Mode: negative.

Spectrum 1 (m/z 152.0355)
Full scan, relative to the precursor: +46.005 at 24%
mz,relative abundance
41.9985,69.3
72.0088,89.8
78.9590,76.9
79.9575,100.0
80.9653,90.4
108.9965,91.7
Ion formula probably C7H6NO3-. Much of the strong signal is not assigned to this ion. Elutes at 4.5 min. Collision energy 30.

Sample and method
Mass spectrometer: Thermo Orbitrap Exploris 120
Run type: pooled QC
Run details: chromatography: HILIC; ACQUITY UPLC BEH Amide (150 x 2.1 mm, 1.7 μm); material: Tumor cells
Project: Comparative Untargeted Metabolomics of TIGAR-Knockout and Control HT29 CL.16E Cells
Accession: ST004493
